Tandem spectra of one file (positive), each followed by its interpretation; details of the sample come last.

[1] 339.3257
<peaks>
81.071:61.9 = C6H9+
83.086:79.4 = C6H11+
95.086:70.5 = C7H11+
97.102:68.9 = C7H13+
109.102:49.2 = C8H13+
121.101:63.0 = C9H13+
135.117:72.8 = C10H15+
149.132:68.7 = C11H17+
247.242:100.0
265.252:55.6
</peaks>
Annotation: Composition C22H43O2+; not identified further. Class: Fatty Acyls. tR 23.3 min.

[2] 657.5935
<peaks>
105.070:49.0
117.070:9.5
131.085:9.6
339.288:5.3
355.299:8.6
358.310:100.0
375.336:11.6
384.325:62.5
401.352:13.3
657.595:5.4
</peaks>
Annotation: Best ion formula, uncertain: C42H77N2O3+. tR 23.3 min.

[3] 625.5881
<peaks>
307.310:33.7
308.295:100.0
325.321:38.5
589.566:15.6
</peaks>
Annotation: Composition C38H77N2O4+; not identified further. tR 23.2 min.

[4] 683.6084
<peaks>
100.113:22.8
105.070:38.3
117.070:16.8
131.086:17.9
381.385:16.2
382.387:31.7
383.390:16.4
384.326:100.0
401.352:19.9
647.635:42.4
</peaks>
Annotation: Precursor loses HCl to 647.635. Fragments with one fitting formula: 131.086 C10H11+, 117.070 C9H9+, 105.070 C8H9+, 100.113 C6H14N+. tR 23.4 min.

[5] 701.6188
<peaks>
105.070:18.8 = C8H9+
117.070:12.6 = C9H9+
131.085:16.4 = C10H11+
145.101:5.7 = C11H13+
201.163:2.9
355.300:13.8 = C25H39O+
367.299:4.8
384.326:100.0
401.352:37.0
665.597:5.7
</peaks>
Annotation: Best ion formula, uncertain: C44H81N2O4+. Class: Fatty Acyls. tR 23.1 min.
Structure candidates for C44H80N2O4 [M+H]+, most likely first: CCCCCCC(O)CCCCCCCCCCC(=O)NCc1cccc(CNC(=O)CCCCCCCCCCC(O)CCCCCC)c1: 0.42 | not listed: 0.58

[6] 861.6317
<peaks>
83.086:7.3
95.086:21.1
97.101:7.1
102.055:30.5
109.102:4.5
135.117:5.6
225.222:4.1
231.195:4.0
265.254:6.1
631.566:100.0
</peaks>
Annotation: Fragments with one fitting formula: 135.117 C10H15+, 102.055 C4H8NO2+, 97.101 C7H13+, 95.086 C7H11+, 83.086 C6H11+. tR 23.1 min.

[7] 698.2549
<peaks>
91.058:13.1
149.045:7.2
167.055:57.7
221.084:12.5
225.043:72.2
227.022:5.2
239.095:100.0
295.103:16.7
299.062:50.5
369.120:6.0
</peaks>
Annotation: Likely siloxane background ion. tR 23.4 min.

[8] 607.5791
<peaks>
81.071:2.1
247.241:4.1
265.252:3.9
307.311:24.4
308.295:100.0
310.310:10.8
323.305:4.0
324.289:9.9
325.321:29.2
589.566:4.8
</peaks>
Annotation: C38H75N2O3+; most likely C38H74N2O3 as [M+H]+. No structure assigned. tR 23.4 min.

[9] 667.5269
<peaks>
100.112:4.3
105.070:16.9 = C8H9+
282.279:7.6
341.305:3.8 = C21H41O3+
383.256:5.1 = C23H36NaO3+
384.326:9.8
384.403:4.2
386.341:22.1
649.652:3.8
667.527:100.0 = precursor
</peaks>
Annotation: Best ion formula, uncertain: C41H72NaO5+. tR 23.3 min.

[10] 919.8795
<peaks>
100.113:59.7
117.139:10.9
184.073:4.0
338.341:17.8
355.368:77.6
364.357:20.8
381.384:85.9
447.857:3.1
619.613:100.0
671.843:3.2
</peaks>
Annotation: Fragments with one fitting formula: 117.139 C6H17N2+, 100.113 C6H14N+. tR 23.4 min.

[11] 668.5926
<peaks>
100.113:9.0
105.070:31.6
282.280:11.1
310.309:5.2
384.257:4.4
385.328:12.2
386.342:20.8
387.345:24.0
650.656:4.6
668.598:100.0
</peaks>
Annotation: Fragments with one fitting formula: 105.070 C8H9+, 100.113 C6H14N+. tR 23.4 min.

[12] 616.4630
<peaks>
83.086:8.5 = C6H11+
85.102:46.2 = C6H13+
87.045:6.4 = C4H7O2+
89.060:100.0 = C4H9O2+
133.086:60.7 = C6H13O3+
141.163:5.7
177.112:18.5
218.919:6.9
308.293:19.8
541.160:5.8
</peaks>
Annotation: [M+NH4]+ of C30H62O11; a weak lead is CCCCCCCCCCOCCOCCOCCOCCOCCOCCOCCOCCOCCOCCO or something close to it. Class: Organooxygen compounds. tR 23.4 min.
Structure candidates for C30H62O11 [M+NH4]+, most likely first: CCCCCCCCCCOCCOCCOCCOCCOCCOCCOCCOCCOCCOCCO: 0.36 | not listed: 0.64

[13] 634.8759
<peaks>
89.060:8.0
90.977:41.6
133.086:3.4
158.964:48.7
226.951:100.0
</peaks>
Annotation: Likely inorganic or metal-containing ion. tR 23.2 min.

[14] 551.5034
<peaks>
81.071:45.9 = C6H9+
83.086:37.5 = C6H11+
85.102:65.2 = C6H13+
95.086:81.1 = C7H11+
97.102:25.2 = C7H13+
109.102:47.5 = C8H13+
123.117:25.1 = C9H15+
137.132:10.8 = C10H17+
239.236:20.8
551.503:100.0 = precursor
</peaks>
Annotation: Best ion formula, uncertain: C35H67O4+. Class: Glycerolipids. tR 23.1 min.

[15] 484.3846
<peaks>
83.086:9.6 = C6H11+
85.102:43.2 = C6H13+
87.045:2.1
89.060:100.0 = C4H9O2+
99.117:4.2 = C7H15+
133.086:61.7 = C6H13O3+
141.164:7.6 = C10H21+
177.112:17.1 = C8H17O4+
327.201:6.4
467.356:4.1
</peaks>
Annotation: [M+NH4]+ of C24H50O8; a weak lead is CCCCCCCCCCOCCOCCOCCOCCOCCOCCOCCO or something close to it. Class: Organooxygen compounds. tR 23.5 min.
Structure candidates for C24H50O8 [M+NH4]+, most likely first: CCCCCCCCCCOCCOCCOCCOCCOCCOCCOCCO: 0.54 | not listed: 0.46

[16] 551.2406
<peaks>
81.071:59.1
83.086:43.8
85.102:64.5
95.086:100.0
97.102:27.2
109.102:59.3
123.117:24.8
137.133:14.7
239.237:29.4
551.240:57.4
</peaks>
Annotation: Fragments with one fitting formula: 137.133 C10H17+, 123.117 C9H15+, 109.102 C8H13+, 97.102 C7H13+, 95.086 C7H11+, 85.102 C6H13+, 83.086 C6H11+, 81.071 C6H9+. tR 23.3 min.

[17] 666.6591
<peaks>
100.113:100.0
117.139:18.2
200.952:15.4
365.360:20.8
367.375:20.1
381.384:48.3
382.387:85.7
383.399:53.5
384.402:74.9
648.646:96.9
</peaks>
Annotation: Best ion formula, uncertain: C42H85N2O3+. The selected precursor is its M+1 isotope peak. tR 23.3 min.

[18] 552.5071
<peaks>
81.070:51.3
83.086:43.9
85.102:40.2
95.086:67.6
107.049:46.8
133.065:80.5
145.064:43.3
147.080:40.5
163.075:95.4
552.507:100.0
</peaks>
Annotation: Best ion formula, uncertain: C35H67O4+. The selected precursor is its M+1 isotope peak. tR 23.5 min.

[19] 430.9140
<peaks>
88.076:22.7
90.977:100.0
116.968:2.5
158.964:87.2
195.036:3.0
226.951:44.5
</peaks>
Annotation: Reads as salt cluster ion (C6H6O12Na7+). tR 23.4 min.

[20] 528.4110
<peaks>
83.086:10.1 = C6H11+
85.102:43.0 = C6H13+
87.045:3.6
89.060:100.0 = C4H9O2+
99.118:2.9
117.091:6.7 = C6H13O2+
133.086:69.6 = C6H13O3+
141.164:7.8 = C10H21+
177.112:22.2 = C8H17O4+
511.382:3.3
</peaks>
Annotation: [M+NH4]+ of C26H54O9; a weak lead is CCCCCCCCCCOCCOCCOCCOCCOCCOCCOCCOCCO or something close to it. Class: Organooxygen compounds. tR 23.5 min.
Structure candidates for C26H54O9 [M+NH4]+, most likely first: CCCCCCCCCCOCCOCCOCCOCCOCCOCCOCCOCCO: 0.47 | CC(C)CCCCCCCOCCOCCOCCOCCOCCOCCOCCOCCO: 0.08 | CCCCCC(CCC)COCCOCCOCCOCCOCCOCCOCCOCCO: 0.04 | not listed: 0.41

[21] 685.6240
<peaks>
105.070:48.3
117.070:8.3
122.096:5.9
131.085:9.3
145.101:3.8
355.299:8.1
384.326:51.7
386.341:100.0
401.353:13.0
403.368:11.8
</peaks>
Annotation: Best ion formula, uncertain: C44H81N2O3+. tR 23.5 min.

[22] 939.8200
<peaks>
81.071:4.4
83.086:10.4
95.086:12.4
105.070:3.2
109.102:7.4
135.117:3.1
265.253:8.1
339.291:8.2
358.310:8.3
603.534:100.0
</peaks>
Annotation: Fragments with one fitting formula: 109.102 C8H13+, 95.086 C7H11+, 83.086 C6H11+. tR 23.2 min.

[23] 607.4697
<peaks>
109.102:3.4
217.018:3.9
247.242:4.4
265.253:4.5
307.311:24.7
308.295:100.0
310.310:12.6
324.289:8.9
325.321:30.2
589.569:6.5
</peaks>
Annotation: Composition C35H68KO5+; not identified further. This ion alone may not settle the call. Much of the strong signal is not assigned to this ion. tR 23.2 min.

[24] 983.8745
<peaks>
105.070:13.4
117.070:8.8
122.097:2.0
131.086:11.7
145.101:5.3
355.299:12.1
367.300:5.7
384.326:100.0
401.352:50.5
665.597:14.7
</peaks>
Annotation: Fragments with one fitting formula: 131.086 C10H11+, 117.070 C9H9+, 105.070 C8H9+. tR 23.5 min.

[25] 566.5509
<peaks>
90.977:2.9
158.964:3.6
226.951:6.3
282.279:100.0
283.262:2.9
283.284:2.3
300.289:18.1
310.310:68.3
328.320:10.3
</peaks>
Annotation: Best ion formula, uncertain: C36H72NO3+. The call may need more than this one scan. tR 23.5 min.

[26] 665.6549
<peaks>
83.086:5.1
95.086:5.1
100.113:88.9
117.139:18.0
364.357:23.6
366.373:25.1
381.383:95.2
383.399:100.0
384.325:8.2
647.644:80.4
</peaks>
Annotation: Best ion formula, uncertain: C42H85N2O3+. The call may need more than this one scan. tR 23.3 min.

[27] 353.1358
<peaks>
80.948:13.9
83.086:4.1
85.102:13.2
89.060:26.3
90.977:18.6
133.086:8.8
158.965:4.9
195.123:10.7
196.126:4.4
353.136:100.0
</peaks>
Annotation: Fragments with one fitting formula: 133.086 C6H13O3+, 89.060 C4H9O2+, 85.102 C6H13+, 83.086 C6H11+. tR 23.1 min.

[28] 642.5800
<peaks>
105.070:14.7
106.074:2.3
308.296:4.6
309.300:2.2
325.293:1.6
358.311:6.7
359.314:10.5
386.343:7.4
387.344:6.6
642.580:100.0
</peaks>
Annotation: Composition C40H77NNaO3+; not identified further. This ion alone may not settle the call. tR 23.5 min.

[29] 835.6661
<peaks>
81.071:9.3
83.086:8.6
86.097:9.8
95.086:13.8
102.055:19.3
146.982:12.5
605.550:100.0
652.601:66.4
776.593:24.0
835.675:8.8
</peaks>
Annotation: Composition C47H93N2NaO6P+; not identified further. tR 23.4 min.

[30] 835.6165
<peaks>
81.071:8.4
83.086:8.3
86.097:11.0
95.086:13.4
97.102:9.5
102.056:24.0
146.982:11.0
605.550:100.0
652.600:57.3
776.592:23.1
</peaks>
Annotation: Fragments with one fitting formula: 102.056 C4H8NO2+, 97.102 C7H13+, 95.086 C7H11+, 86.097 C5H12N+, 83.086 C6H11+. tR 23.3 min.

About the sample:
Species: Homo sapiens
Instrument: Exactive (Thermo Scientific)
Strain: HepG2
Extract: chloroform/methanol
Material: hepatoma cells
Treatment: untreated control
Data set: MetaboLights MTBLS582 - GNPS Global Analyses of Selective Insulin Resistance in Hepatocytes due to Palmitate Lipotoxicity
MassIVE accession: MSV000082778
